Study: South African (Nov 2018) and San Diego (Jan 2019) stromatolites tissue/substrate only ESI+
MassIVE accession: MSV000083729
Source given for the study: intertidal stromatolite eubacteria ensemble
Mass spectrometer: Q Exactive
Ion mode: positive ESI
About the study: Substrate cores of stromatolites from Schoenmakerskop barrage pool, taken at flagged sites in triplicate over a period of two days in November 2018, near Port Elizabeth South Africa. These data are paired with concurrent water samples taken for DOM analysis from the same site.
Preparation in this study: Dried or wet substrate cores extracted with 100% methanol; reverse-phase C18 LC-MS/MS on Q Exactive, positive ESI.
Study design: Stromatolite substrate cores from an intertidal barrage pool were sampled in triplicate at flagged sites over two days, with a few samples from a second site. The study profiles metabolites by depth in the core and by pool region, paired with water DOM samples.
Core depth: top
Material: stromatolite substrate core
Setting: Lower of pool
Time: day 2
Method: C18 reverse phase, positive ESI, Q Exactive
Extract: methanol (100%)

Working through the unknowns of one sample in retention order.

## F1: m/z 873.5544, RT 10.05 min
461.1965(6) | 462.2026(5) <C26H28N3O5+> | 534.2568(7) | 535.2333(100) <C32H31N4O4+> | 567.2583(5) <C33H35N4O5+> | 593.2767(4) <C35H37N4O5+> | 594.2467(20) <C34H34N4O6+•> | 595.2548(80) <C34H35N4O6+> | 873.5576(35) <precursor>
C54H73N4O6+; most likely C54H72N4O6 as [M+H]+. No structure assigned. Class: Tetrapyrroles and derivatives. Confidence 0.82.
Chance of each structure for C54H72N4O6 [M+H]+: CCC1=C(C)c2cc3[nH]c(cc4nc(c5c6[nH]c(cc1n2)c(C)c6C(=O)C5C(=O)OC)C(CCC(=O)OCC=C(C)CCCC(C)CCCC(C)CCCC(C)C)C4C)c(C)c3C=O 0.30 | C=CC1=C(C)C2=NC1=CC1=NC(=CC3=C(C)C4=C(O)C(O)(C(=O)OC)C(=C5NC(=C2)CC5CCC(=O)OCC=C(C)CCCC(C)CCCC(C)CCCC(C)C)C4=N3)C(CC)=C1C 0.05 | something else 0.65

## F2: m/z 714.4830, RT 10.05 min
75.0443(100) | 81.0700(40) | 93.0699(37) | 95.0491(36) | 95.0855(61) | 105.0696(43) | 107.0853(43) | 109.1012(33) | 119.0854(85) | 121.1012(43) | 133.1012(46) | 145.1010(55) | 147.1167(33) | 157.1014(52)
By mass alone: 157.1014 C12H13+, 147.1167 C11H15+, 145.1010 C11H13+, 133.1012 C10H13+, 121.1012 C9H13+, 119.0854 C9H11+, 109.1012 C8H13+, 107.0853 C8H11+, 105.0696 C8H9+, 95.0855 C7H11+, 95.0491 C6H7O+, 93.0699 C7H9+, 81.0700 C6H9+, 75.0443 C3H7O2+. Tentative formulas, best first: C44H64N3O5+ (100% of fragment height). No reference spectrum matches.

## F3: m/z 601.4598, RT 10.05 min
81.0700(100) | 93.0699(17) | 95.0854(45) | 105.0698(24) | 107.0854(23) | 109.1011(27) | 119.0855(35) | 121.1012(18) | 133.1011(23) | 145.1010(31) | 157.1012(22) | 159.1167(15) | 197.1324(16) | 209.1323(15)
By mass alone: 159.1167 C12H15+, 157.1012 C12H13+, 145.1010 C11H13+, 133.1011 C10H13+, 121.1012 C9H13+, 119.0855 C9H11+, 109.1011 C8H13+, 107.0854 C8H11+, 105.0698 C8H9+, 95.0854 C7H11+, 93.0699 C7H9+, 81.0700 C6H9+. Tentative formulas, best first: C34H66O6P+ (100% of fragment height); C41H61O3+ (100% of fragment height). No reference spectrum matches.

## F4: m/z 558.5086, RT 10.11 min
81.0700(88) <C6H9+> | 83.0856(37) <C6H11+> | 95.0855(100) <C7H11+> | 97.1012(40) <C7H13+> | 103.0753(24) <C5H11O2+> | 109.1012(65) <C8H13+> | 111.1168(21) <C8H15+> | 121.0860(30) <C5H13O3+> | 121.1009(26) <C9H13+> | 123.1167(39) <C9H15+> | 135.1167(36) <C10H15+> | 149.1325(24) <C11H17+> | 385.3828(61) | 403.3931(90)
C33H68NO5+; most likely C33H64O5 as [M+NH4]+. No structure assigned. Confidence 0.82.

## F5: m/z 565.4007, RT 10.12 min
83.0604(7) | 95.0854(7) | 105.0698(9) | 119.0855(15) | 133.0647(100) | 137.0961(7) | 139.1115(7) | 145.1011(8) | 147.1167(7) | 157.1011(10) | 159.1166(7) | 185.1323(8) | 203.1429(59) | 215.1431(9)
By mass alone: 159.1166 C12H15+, 157.1011 C12H13+, 147.1167 C11H15+, 145.1011 C11H13+, 139.1115 C9H15O+, 137.0961 C9H13O+, 119.0855 C9H11+, 105.0698 C8H9+, 95.0854 C7H11+, 83.0604 C4H7N2+. Tentative formulas, best first: C35H53N2O4+ (100% of fragment height). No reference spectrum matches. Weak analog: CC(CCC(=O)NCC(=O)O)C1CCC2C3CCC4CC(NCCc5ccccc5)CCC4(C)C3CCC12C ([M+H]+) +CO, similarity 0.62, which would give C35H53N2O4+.

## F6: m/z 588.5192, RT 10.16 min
81.0700(63) <C6H9+> | 83.0856(39) <C6H11+> | 89.0597(100) | 95.0855(66) <C7H11+> | 97.1011(50) <C7H13+> | 109.1011(50) <C8H13+> | 111.1168(23) <C8H15+> | 123.1168(29) <C9H15+> | 135.1166(42) <C10H15+> | 145.0858(40) <C7H13O3+> | 149.1324(28) <C11H17+> | 195.1227(33) <C8H19O5+> | 359.3667(51) | 377.3777(98)
C34H70NO6+; most likely C34H66O6 as [M+NH4]+. No structure assigned. Class: Glycerolipids. Confidence 0.87.

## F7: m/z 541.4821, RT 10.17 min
81.0700(83) <C6H9+> | 83.0856(42) <C6H11+> | 95.0855(100) <C7H11+> | 97.1012(43) <C7H13+> | 103.0753(21) <C5H11O2+> | 109.1011(75) <C8H13+> | 111.1167(20) <C8H15+> | 121.0860(28) <C5H13O3+> | 121.1007(21) <C9H13+> | 123.1167(40) <C9H15+> | 135.1167(33) <C10H15+> | 149.1324(26) <C11H17+> | 385.3828(52) | 403.3933(58)
Tentative composition C33H65O5+. Another ion of the same compound would help confirm this. Confidence 0.62.

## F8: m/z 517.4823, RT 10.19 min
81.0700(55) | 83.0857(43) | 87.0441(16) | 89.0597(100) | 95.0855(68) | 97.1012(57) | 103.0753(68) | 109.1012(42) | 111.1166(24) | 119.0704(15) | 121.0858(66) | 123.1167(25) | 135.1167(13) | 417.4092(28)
Tentative formulas, best first: C31H65O5+ (100% of fragment height). Top candidate: [M+H]+ of C31H64O5. If C31H65O5+: peaks explained: 417.4092 C29H53O+, 135.1167 C10H15+, 123.1167 C9H15+, 121.0858 C5H13O3+, 119.0704 C5H11O3+, 111.1166 C8H15+, 109.1012 C8H13+, 103.0753 C5H11O2+, 97.1012 C7H13+, 95.0855 C7H11+, 87.0441 C4H7O2+, 83.0857 C6H11+, 81.0700 C6H9+. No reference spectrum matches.

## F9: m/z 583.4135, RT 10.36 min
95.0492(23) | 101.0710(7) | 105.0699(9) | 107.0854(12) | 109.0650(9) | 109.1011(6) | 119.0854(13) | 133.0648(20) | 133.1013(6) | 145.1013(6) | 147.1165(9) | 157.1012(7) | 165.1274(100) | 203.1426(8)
By mass alone: 165.1274 C11H17O+, 157.1012 C12H13+, 147.1165 C11H15+, 145.1013 C11H13+, 133.1013 C10H13+, 119.0854 C9H11+, 109.1011 C8H13+, 109.0650 C7H9O+, 107.0854 C8H11+, 105.0699 C8H9+, 101.0710 C4H9N2O+, 95.0492 C6H7O+. Tentative formulas, best first: C40H55O3+ (93% of fragment height). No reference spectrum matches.

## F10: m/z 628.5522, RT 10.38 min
84.0444(10) <C4H6NO+> | 98.0602(7) <C5H8NO+> | 102.0550(9) <C4H8NO2+> | 110.0600(14) <C6H8NO+> | 112.0758(7) <C6H10NO+> | 114.0550(20) <C5H8NO2+> | 132.0656(8) <C5H10NO3+> | 292.2633(34) <C19H34NO+> | 296.2581(21) <C18H34NO2+> | 300.2897(8) <C18H38NO2+> | 310.2741(100) <C19H36NO2+> | 328.2857(8) | 592.5298(37) <C37H70NO4+ loss of 2 H2O> | 610.5403(30) <C37H72NO5+ loss of H2O>
Tentatively the lipid Cer 37:1;O5 (C37H73NO6, [M+H]+). Confidence 0.78.

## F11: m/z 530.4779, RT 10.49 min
81.0701(85) <C6H9+> | 83.0857(44) <C6H11+> | 89.0598(83) | 95.0855(100) <C7H11+> | 97.1012(51) <C7H13+> | 103.0754(61) <C5H11O2+> | 107.0855(31) <C8H11+> | 109.1012(60) <C8H13+> | 121.0860(72) <C5H13O3+> | 121.1009(40) <C9H13+> | 123.1168(31) <C9H15+> | 135.1169(41) <C10H15+> | 357.3517(42) | 375.3621(93)
C31H64NO5+; most likely C31H60O5 as [M+NH4]+. No structure assigned. Confidence 0.76.

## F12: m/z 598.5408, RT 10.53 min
84.0446(14) <C4H6NO+> | 93.0700(4) <C7H9+> | 98.0601(5) <C5H8NO+> | 102.0550(6) <C4H8NO2+> | 110.0598(11) <C6H8NO+> | 112.0756(4) <C6H10NO+> | 114.0549(6) <C5H8NO2+> | 132.0653(5) <C5H10NO3+> | 278.2477(28) <C18H32NO+> | 284.2949(7) <C18H38NO+> | 296.2583(100) <C18H34NO2+> | 314.2682(15) <C18H36NO3+> | 562.5191(31) <C36H68NO3+ loss of 2 H2O> | 580.5295(33) <C36H70NO4+ loss of H2O>
Tentatively the lipid Cer 36:1;O4 (C36H71NO5, [M+H]+). Confidence 0.83.

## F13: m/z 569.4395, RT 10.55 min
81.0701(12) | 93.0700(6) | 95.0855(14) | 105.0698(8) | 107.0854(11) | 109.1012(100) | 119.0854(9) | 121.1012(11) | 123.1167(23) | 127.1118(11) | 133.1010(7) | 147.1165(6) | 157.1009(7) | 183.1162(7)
By mass alone: 157.1009 C12H13+, 147.1165 C11H15+, 133.1010 C10H13+, 127.1118 C8H15O+, 123.1167 C9H15+, 121.1012 C9H13+, 119.0854 C9H11+, 109.1012 C8H13+, 107.0854 C8H11+, 105.0698 C8H9+, 95.0855 C7H11+, 93.0700 C7H9+, 81.0701 C6H9+. Tentative formulas, best first: C33H61O7+ (96% of fragment height). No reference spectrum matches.

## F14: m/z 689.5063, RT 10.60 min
81.0514(2) | 91.1114(2) | 128.0318(7) <C3H7NNaO3+> | 221.8866(2) | 293.9817(2) | 348.2502(3) <C19H35NNaO3+> | 377.9076(2) | 435.2847(11) <C24H39N2O5+> | 566.6057(3) | 602.4758(15) | 671.5034(4) | 689.5074(100) <precursor>
C38H70N2NaO7+; most likely C38H70N2O7 as [M+Na]+. No structure assigned. Class: Carboxylic acids and derivatives. A better scan would help confirm this. Confidence 0.86.
Chance of each structure for C38H70N2O7 [M+Na]+: CCCCCCC=CCCCCCCCC(=O)OC(CCCCCCCC)CCCCCCCC(=O)NCC(=O)NC(CO)C(=O)O 0.22 | CC(C)CCCCCCCCC=CCCC(=O)OC(CCCCCCCCCCCC(C)C)CC(=O)NCC(=O)NC(CO)C(=O)O (in silico) 0.04 | something else 0.74

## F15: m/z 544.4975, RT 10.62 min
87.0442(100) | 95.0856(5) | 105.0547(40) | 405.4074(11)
By mass alone: 105.0547 C4H9O3+, 95.0856 C7H11+, 87.0442 C4H7O2+. Formula: undetermined. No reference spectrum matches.

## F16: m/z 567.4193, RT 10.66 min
93.0700(40) <C7H9+> | 95.0855(38) <C7H11+> | 107.0854(45) <C8H11+> | 119.0856(78) <C9H11+> | 121.1011(39) <C9H13+> | 133.0648(100) <C9H9O+> | 133.1012(50) <C10H13+> | 145.1012(63) <C11H13+> | 147.1168(38) <C11H15+> | 165.1275(76) <C11H17O+> | 191.1426(45) <C13H19O+> | 203.1429(54) <C14H19O+> | 205.1586(76) <C14H21O+> | 349.2521(46) <C25H33O+>
Tentatively 4'-hydroxyechinenone, CC(C=CC=C(C)C=CC1=C(C)C(=O)CCC1(C)C)=CC=CC=C(C)C=CC=C(C)C=CC1=C(C)C(O)CCC1(C)C or a related isomer (C40H54O2, [M+H]+). Class: Prenol lipids. Confidence 0.50.
Chance of each structure for C40H54O2 [M+H]+: 3'-Hydroxyechinenone, CC(C=CC=C(C)C=CC1=C(C)CC(O)CC1(C)C)=CC=CC=C(C)C=CC=C(C)C=CC1=C(C)C(=O)CCC1(C)C 0.17 | 4'-hydroxyechinenone, CC(C=CC=C(C)C=CC1=C(C)C(=O)CCC1(C)C)=CC=CC=C(C)C=CC=C(C)C=CC1=C(C)C(O)CCC1(C)C 0.10 | CC(C=CC=C(C)C=CC1=C(C)C(=O)CCC1(C)C)=CC=CC=C(C)C=CC=C(C)C=CC1=C(C)CCC(O)C1(C)C 0.04 | something else 0.69

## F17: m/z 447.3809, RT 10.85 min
81.0700(4) <C6H9+> | 107.0855(6) <C8H11+> | 135.0803(24) <C9H11O+> | 163.0754(17) <C10H11O2+> | 165.0909(100) <C10H13O2+> | 181.0854(4) <C10H13O3+> | 429.3722(23) <C29H49O2+ loss of H2O> | 447.3835(11) <precursor>
Tentatively Tocopherylquinone, CC1=C(C)C(=O)C(CCC(C)(O)CCCC(C)CCCC(C)CCCC(C)C)=C(C)C1=O or a related isomer (C29H50O3, [M+H]+). Class: Prenol lipids. Confidence 0.51.
Chance of each structure for C29H50O3 [M+H]+: Tocopherylquinone, CC1=C(C)C(=O)C(CCC(C)(O)CCCC(C)CCCC(C)CCCC(C)C)=C(C)C1=O 0.51 | CC1=C(C)C(=O)C2(CCC(C)CCCC(C)CCCC(C)CCCC(C)C)OC2(C)C1=O 0.06 | CC1=C(C)C2=C(CCC(C)(CCCC(C)CCCC(C)CCCC(C)C)O2)C(C)(O)C1=O 0.06 | Cc1c(O)c(C)c2c(c1CO)OC(C)(CCCC(C)CCCC(C)CCCC(C)C)CC2 0.05 | CC1=C(C)C(C)(O)C(=O)C2=C1OC(C)(CCCC(C)CCCC(C)CCCC(C)C)CC2 0.04 | something else 0.28

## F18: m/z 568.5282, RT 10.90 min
81.0700(13) <C6H9+> | 83.0856(8) <C6H11+> | 93.0699(7) <C7H9+> | 95.0854(12) <C7H11+> | 97.1012(6) <C7H13+> | 107.0856(7) <C8H11+> | 109.1012(8) <C8H13+> | 121.1012(7) <C9H13+> | 123.1164(5) <C9H15+> | 244.2272(17) <C14H30NO2+> | 306.3154(39) <C21H40N+> | 324.3255(31) <C21H42NO+> | 532.5062(9) | 550.5189(100) <C35H68NO3+ loss of H2O>
Tentatively the lipid Cer 35:1;O3 (C35H69NO4, [M+H]+). Confidence 0.57.

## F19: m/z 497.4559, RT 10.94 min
81.0700(96) <C6H9+> | 83.0856(56) <C6H11+> | 89.0597(40) | 95.0855(100) <C7H11+> | 97.1011(71) <C7H13+> | 103.0753(39) <C5H11O2+> | 109.1011(70) <C8H13+> | 111.1168(31) <C8H15+> | 121.0860(32) <C5H13O3+> | 123.1167(37) <C9H15+> | 135.1167(59) <C10H15+> | 149.1324(41) <C11H17+> | 359.3670(50) | 377.3775(41) <C26H49O+>
Tentative composition C31H61O4+. Confidence 0.67.

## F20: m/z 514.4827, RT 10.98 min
81.0700(67) <C6H9+> | 83.0856(41) <C6H11+> | 89.0597(25) | 95.0855(68) <C7H11+> | 97.1011(52) <C7H13+> | 103.0753(36) <C5H11O2+> | 109.1011(47) <C8H13+> | 111.1167(27) <C8H15+> | 121.0859(36) <C5H13O3+> | 123.1166(27) <C9H15+> | 135.1167(44) <C10H15+> | 149.1324(36) <C11H17+> | 359.3670(69) | 377.3774(100)
Tentative composition C31H64NO4+. Confidence 0.81.

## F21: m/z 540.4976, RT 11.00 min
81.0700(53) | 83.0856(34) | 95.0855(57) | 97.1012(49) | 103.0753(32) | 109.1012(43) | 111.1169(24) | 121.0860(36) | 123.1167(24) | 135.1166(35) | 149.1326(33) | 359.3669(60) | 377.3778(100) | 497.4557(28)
Tentative formulas, best first: C33H66NO4+ (93% of fragment height). If C33H66NO4+: main product ions: 497.4557 C31H61O4+, 377.3778 C26H49O+, 149.1326 C11H17+, 135.1166 C10H15+, 123.1167 C9H15+, 121.0860 C5H13O3+, 111.1169 C8H15+, 109.1012 C8H13+, 103.0753 C5H11O2+, 97.1012 C7H13+, 95.0855 C7H11+, 83.0856 C6H11+, 81.0700 C6H9+. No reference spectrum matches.

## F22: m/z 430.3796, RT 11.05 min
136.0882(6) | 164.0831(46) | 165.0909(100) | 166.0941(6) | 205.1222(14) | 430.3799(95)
Formula: undetermined. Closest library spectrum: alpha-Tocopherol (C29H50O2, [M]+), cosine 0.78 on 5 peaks; too weak to name it.

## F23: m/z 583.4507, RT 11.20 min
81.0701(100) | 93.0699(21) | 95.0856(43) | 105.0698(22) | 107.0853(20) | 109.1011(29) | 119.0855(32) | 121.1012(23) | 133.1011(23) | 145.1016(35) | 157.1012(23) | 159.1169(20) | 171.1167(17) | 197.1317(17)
Tentative formulas, best first: C41H59O2+ (92% of fragment height). If C41H59O2+: peaks explained: 197.1317 C15H17+, 171.1167 C13H15+, 159.1169 C12H15+, 157.1012 C12H13+, 145.1016 C11H13+, 133.1011 C10H13+, 121.1012 C9H13+, 119.0855 C9H11+, 109.1011 C8H13+, 107.0853 C8H11+, 105.0698 C8H9+, 95.0856 C7H11+, 93.0699 C7H9+, 81.0701 C6H9+. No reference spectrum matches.

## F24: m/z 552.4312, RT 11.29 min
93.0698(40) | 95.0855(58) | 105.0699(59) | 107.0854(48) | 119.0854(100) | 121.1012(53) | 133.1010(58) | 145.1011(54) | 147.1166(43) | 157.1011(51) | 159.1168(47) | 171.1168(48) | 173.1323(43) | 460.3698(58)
By mass alone: 173.1323 C13H17+, 171.1168 C13H15+, 159.1168 C12H15+, 157.1011 C12H13+, 147.1166 C11H15+, 145.1011 C11H13+, 133.1010 C10H13+, 121.1012 C9H13+, 119.0854 C9H11+, 107.0854 C8H11+, 105.0699 C8H9+, 95.0855 C7H11+, 93.0698 C7H9+. Tentative formulas, best first: C38H54N3+ (100% of fragment height). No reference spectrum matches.

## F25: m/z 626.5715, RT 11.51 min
81.0701(6) <C6H9+> | 86.0601(13) <C4H8NO+> | 95.0854(8) <C7H11+> | 109.1013(6) <C8H13+> | 123.1167(6) <C9H15+> | 224.2378(8) <C15H30N+> | 236.2371(52) <C16H30N+> | 237.2214(14) <C16H29O+> | 254.2476(100) <C16H32NO+> | 272.2580(28) <C16H34NO2+> | 467.4247(6) | 590.5486(16) <C38H72NO3+ loss of 2 H2O> | 608.5604(85) <C38H74NO4+ loss of H2O> | 626.5679(7) <precursor>
Tentatively the lipid Cer 38:1;O4 (C38H75NO5, [M+H]+). Confidence 0.62.

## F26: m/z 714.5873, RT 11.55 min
81.0699(78) <C6H9+> | 83.0856(44) <C6H11+> | 95.0855(100) <C7H11+> | 97.1011(53) <C7H13+> | 109.1011(54) <C8H13+> | 111.1170(25) <C8H15+> | 123.1168(34) <C9H15+> | 125.1324(10) <C9H17+> | 137.1323(15) <C10H17+> | 219.2099(10) <C16H27+> | 237.2214(14) <C16H29O+> | 263.2735(10) <C19H35+> | 281.2844(13) <C19H37O+> | 646.4442(15)
Tentatively 2,3-diacetyloxypropyl 12-hexadecanoyloxyoctadecanoate, CCCCCCCCCCCCCCCC(=O)OC(CCCCCC)CCCCCCCCCCC(=O)OCC(COC(C)=O)OC(C)=O or a related isomer (C41H76O8, [M+NH4]+). Confidence 0.51.

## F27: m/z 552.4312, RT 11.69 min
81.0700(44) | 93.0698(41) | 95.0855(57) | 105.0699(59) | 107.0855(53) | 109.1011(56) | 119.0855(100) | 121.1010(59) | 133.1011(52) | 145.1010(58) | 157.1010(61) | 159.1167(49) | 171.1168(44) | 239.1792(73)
By mass alone: 171.1168 C13H15+, 159.1167 C12H15+, 157.1010 C12H13+, 145.1010 C11H13+, 133.1011 C10H13+, 121.1010 C9H13+, 119.0855 C9H11+, 109.1011 C8H13+, 107.0855 C8H11+, 105.0699 C8H9+, 95.0855 C7H11+, 93.0698 C7H9+, 81.0700 C6H9+. Tentative formulas, best first: C38H54N3+ (100% of fragment height). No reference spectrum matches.

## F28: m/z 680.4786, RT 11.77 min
327.0764(13) | 383.1414(31) <C22H24O4P+> | 439.2027(58) <C26H32O4P+> | 495.2650(100) <C30H40O4P+> | 551.3278(50) <C34H48O4P+> | 607.3903(45) <C38H56O4P+ loss of C4H11N> | 663.4543(26) <C42H64O4P+ loss of NH3>
Likely Tris(2,4-di-tert-butylphenyl)phosphate, CC(C)(C)c1ccc(OP(=O)(Oc2ccc(C(C)(C)C)cc2C(C)(C)C)Oc2ccc(C(C)(C)C)cc2C(C)(C)C)c(C(C)(C)C)c1 (C42H63O4P, [M+NH4]+). Class: Organic phosphoric acids and derivatives. Confidence 0.84.
Chance of each structure for C42H63O4P [M+NH4]+: Tris(2,4-di-tert-butylphenyl)phosphate, CC(C)(C)c1ccc(OP(=O)(Oc2ccc(C(C)(C)C)cc2C(C)(C)C)Oc2ccc(C(C)(C)C)cc2C(C)(C)C)c(C(C)(C)C)c1 0.84 | something else 0.16

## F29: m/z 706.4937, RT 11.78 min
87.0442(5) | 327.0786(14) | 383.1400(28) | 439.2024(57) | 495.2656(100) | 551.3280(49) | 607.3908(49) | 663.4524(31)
Tentative formulas, best first: C46H64N3O3+ (82% of fragment height). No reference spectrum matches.
